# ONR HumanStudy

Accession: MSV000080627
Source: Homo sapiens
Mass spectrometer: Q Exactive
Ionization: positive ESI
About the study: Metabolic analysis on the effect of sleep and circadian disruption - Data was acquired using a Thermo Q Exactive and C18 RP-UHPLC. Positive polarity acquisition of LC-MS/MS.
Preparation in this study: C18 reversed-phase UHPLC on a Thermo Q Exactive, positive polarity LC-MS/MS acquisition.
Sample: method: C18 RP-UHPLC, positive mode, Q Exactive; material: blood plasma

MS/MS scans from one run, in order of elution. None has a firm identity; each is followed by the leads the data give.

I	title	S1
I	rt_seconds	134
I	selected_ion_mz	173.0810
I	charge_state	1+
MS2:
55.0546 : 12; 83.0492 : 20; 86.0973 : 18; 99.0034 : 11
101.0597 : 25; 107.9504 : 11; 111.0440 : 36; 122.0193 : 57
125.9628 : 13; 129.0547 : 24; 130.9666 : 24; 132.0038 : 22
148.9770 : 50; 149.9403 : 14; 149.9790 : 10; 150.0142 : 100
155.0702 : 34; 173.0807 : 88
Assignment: Precursor loses H2O to 155.0702. Low-mass fragments fit 55.0546 C4H7+.

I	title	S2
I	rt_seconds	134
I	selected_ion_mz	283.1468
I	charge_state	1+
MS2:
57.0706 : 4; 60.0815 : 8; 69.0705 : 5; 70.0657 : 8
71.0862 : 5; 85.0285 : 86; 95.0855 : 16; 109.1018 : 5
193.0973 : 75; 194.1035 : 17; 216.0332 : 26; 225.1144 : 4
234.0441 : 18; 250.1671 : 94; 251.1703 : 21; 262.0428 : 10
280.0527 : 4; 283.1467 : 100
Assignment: Low-mass fragments fit 109.1018 C8H13+, 95.0855 C7H11+, 85.0285 C4H5O2+, 71.0862 C5H11+, 70.0657 C4H8N+, 69.0705 C5H9+, 60.0815 C3H10N+. Commonly read as 85.0285 (the acylcarnitine marker), though other structures fit. Candidate ion formulas, none certain: C14H23N2O2S+, score 0.25.

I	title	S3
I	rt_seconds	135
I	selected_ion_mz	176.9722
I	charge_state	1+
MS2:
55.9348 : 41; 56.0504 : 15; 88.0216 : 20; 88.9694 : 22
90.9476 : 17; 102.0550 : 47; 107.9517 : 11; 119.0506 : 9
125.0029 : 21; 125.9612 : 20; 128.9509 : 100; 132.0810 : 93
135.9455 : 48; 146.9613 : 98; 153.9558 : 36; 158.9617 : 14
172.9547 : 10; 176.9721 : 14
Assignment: Likely inorganic or metal-containing ion.

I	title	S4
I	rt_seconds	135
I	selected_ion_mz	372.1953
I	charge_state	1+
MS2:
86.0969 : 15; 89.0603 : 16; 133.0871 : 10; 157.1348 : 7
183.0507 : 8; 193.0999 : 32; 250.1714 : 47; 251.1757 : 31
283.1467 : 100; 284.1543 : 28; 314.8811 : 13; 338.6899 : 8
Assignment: Low-mass fragments fit 89.0603 C4H9O2+, 86.0969 C5H12N+. Commonly read as 89.0603 (polyethylene glycol unit), though other structures fit. Candidate ion formulas, none certain: C17H30N3O4S+, score 0.21.

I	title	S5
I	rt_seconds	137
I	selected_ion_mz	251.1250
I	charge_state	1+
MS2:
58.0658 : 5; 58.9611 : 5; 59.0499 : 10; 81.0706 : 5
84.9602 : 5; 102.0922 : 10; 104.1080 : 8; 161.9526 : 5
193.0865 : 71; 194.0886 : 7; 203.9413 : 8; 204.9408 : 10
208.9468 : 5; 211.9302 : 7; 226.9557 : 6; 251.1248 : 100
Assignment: Best ion formula, uncertain: C12H20NaO4+.

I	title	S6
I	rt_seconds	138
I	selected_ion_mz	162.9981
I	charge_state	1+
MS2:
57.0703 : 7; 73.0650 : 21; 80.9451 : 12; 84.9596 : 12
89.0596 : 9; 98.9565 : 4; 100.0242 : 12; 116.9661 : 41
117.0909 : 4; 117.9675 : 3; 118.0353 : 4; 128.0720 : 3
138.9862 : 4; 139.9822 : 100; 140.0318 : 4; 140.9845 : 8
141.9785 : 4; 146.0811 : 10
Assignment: Likely inorganic or metal-containing ion.

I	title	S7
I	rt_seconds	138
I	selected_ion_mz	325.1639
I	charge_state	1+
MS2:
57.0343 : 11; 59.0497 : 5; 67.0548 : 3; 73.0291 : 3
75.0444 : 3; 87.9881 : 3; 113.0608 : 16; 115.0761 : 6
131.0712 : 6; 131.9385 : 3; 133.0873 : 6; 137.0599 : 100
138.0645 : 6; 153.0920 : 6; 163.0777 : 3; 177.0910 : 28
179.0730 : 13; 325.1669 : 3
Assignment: Likely formula C17H24O6 ([M+H]+, ion C17H25O6+).
Chance of each structure for C17H24O6 [M+H]+: 0.18 COc1cc(CCC(=O)CC(O)CCCCC(=O)O)ccc1O (in silico); 0.82 other

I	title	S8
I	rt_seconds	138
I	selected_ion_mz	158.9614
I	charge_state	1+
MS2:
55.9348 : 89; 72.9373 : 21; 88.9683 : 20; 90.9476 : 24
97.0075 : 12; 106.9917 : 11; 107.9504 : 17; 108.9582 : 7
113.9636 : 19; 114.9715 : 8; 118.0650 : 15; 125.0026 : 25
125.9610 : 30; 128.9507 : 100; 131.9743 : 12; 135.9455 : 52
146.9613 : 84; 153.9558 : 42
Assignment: Likely inorganic or metal-containing ion.

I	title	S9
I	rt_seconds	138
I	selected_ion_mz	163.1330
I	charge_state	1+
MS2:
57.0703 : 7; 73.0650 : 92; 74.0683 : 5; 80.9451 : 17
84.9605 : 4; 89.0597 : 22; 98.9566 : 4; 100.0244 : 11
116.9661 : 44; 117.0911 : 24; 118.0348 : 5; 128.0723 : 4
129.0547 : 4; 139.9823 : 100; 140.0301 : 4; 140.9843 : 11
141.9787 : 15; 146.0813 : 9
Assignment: Precursor loses C2H6O to 117.0911. The ion is C8H19O3+. Much of the strong signal is not assigned to this ion.

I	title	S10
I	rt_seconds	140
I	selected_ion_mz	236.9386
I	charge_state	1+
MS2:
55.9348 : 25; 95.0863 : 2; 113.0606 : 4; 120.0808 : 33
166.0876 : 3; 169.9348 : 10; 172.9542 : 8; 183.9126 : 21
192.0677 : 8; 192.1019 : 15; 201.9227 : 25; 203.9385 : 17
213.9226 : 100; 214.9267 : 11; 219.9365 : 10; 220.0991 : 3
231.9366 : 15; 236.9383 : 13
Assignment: Likely inorganic or metal-containing ion.

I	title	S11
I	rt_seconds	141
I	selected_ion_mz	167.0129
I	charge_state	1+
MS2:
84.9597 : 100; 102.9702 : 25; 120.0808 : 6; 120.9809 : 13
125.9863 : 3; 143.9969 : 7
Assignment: Likely inorganic or metal-containing ion.

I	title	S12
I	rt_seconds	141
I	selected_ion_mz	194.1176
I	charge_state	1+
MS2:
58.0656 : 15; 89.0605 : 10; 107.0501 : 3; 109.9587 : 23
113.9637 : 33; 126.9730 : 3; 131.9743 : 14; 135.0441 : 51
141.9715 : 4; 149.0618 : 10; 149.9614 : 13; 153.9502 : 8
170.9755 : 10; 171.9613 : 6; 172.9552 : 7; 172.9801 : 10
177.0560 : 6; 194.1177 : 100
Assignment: Precursor loses C3H9N to 135.0441. The ion is C11H16NO2+.

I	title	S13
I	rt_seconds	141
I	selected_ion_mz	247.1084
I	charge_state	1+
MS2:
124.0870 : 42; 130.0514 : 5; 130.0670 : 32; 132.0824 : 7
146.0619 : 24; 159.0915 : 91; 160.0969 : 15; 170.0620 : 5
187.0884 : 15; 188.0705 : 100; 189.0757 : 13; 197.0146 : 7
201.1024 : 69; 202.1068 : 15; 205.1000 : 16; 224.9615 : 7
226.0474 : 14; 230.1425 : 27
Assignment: Precursor loses CH2O2 to 201.1024, C2H4O2 to 187.0884. Best ion formula, uncertain: C13H15N2O3+. Another ion of the same compound would help confirm this.

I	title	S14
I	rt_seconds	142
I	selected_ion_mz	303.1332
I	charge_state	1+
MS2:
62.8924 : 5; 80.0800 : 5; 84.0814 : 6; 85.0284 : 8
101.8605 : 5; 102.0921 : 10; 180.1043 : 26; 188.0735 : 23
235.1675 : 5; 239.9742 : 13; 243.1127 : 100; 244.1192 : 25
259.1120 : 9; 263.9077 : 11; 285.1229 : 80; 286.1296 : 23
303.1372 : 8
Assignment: Precursor loses H2O to 285.1229, C2H4O2 to 243.1127. Low-mass fragments fit 102.0921 C5H12NO+, 85.0284 C4H5O2+, 84.0814 C5H10N+. Candidate ion formulas, none certain: C16H19N2O4+, score 0.92. If right, neutral C16H18N2O4, [M+H]+.

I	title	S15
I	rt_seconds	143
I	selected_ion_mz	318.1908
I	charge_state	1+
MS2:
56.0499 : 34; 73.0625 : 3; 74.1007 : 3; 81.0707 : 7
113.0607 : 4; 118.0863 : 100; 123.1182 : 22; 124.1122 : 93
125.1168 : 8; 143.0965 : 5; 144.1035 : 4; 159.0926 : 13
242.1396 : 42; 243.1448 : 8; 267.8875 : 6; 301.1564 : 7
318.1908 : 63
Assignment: Best ion formula, uncertain: C15H28NO6+.

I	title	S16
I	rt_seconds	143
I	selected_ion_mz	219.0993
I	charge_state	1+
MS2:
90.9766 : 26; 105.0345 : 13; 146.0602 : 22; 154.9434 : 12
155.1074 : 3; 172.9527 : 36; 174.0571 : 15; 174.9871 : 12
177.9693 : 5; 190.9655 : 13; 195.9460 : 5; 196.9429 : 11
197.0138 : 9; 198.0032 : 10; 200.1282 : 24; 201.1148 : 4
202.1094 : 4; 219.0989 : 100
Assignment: The ion is C11H16NaO3+. Another ion of the same compound would help confirm this. Much of the strong signal is not assigned to this ion.

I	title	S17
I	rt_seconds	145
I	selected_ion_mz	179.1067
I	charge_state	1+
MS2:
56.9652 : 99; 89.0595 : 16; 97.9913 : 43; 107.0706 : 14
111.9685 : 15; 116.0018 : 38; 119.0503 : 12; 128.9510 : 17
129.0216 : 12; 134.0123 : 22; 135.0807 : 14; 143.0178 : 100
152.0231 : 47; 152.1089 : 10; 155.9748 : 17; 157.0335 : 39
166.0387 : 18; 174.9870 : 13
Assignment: Best ion formula, uncertain: C11H15O2+. Much of the strong signal is not assigned to this ion.

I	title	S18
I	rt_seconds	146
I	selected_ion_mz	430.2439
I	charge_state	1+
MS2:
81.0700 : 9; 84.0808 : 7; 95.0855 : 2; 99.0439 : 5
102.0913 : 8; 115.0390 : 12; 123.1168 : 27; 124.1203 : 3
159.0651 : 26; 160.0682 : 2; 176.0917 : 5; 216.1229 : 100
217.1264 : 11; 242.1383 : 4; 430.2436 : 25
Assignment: [M+H]+ of C21H35NO8, probably COC(=O)CCC(=O)OCCN1C(C)(C)CC(OC(=O)CCC(=O)OC)CC1(C)C. Likely class: Carboxylic acids and derivatives.
Chance of each structure for C21H35NO8 [M+H]+: 0.78 COC(=O)CCC(=O)OCCN1C(C)(C)CC(OC(=O)CCC(=O)OC)CC1(C)C; 0.22 other

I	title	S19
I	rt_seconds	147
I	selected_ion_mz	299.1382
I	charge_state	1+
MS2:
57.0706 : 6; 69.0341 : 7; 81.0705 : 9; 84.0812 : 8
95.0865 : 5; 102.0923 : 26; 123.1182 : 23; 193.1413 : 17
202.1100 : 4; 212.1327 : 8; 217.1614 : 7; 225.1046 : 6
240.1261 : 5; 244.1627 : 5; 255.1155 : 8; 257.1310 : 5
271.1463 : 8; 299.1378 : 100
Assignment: Best ion formula, uncertain: C17H19N2O3+. This scan alone may not settle the call.

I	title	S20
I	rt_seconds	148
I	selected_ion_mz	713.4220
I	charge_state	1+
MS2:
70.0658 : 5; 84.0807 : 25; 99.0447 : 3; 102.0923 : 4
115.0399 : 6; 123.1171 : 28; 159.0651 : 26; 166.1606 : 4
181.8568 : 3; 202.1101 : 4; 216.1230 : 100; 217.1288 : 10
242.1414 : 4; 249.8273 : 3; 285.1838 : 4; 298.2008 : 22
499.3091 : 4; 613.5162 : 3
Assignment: Best ion formula, uncertain: C36H61N2O12+.

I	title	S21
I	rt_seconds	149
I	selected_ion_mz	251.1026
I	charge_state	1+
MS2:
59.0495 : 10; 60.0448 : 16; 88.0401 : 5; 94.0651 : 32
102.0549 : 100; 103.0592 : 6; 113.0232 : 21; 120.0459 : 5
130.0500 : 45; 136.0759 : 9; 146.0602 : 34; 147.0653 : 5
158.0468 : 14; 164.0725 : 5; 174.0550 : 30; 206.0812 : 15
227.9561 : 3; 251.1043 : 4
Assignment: Precursor loses CH3NO to 206.0812. [M+H]+ of C12H14N2O4; a weak lead is methyl 4-(2-aminophenyl)-2-formamido-4-oxobutanoate, COC(=O)C(CC(=O)c1ccccc1N)NC=O or something close to it. Likely class: Carboxylic acids and derivatives.
Chance of each structure for C12H14N2O4 [M+H]+: 0.34 methyl 4-(2-aminophenyl)-2-formamido-4-oxobutanoate, COC(=O)C(CC(=O)c1ccccc1N)NC=O; 0.66 other

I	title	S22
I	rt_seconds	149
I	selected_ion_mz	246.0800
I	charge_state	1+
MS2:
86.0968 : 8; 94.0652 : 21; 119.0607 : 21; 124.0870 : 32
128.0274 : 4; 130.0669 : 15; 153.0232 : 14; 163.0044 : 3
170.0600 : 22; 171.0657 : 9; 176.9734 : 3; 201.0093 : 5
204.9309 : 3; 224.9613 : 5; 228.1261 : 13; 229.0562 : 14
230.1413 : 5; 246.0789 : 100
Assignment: Low-mass fragments fit 119.0607 C7H7N2+, 94.0652 C6H8N+, 86.0968 C5H12N+. Commonly read as 86.0968 (leucine or isoleucine immonium), though other structures fit. Candidate ion formulas, none certain: C13H13ClN3+, score 0.25.

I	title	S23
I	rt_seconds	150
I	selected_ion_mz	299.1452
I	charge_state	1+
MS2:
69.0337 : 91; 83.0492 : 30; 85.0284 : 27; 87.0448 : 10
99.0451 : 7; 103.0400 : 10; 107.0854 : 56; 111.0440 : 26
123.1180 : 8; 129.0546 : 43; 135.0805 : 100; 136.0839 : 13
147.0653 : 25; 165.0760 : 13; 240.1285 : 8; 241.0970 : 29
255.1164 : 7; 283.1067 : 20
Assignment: Low-mass fragments fit 107.0854 C8H11+, 87.0448 C4H7O2+, 85.0284 C4H5O2+, 69.0337 C4H5O+. Candidate ion formulas, none certain: C10H23N2O8+, score 0.22.

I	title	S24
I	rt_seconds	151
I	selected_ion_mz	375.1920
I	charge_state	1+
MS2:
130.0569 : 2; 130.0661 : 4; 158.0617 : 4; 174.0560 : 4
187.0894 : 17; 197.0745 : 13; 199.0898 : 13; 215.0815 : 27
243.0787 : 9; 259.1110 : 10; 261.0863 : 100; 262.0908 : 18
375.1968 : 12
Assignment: Best ion formula, uncertain: C20H27N2O5+. This scan alone may not settle the call.
Chance of each structure for C20H26N2O5 [M+H]+: 0.10 CC(C)CC1(C(=O)O)NC(c2ccccc2O)C2C(=O)N(C(C)C)C(=O)C21; 0.90 other

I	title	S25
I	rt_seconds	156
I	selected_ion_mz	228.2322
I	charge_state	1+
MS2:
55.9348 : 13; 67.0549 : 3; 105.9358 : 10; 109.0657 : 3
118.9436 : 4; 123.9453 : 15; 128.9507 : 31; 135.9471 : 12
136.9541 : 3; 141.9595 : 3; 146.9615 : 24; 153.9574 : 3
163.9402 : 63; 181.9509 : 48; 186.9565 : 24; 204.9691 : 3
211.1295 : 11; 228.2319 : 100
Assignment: Likely inorganic or metal-containing ion.
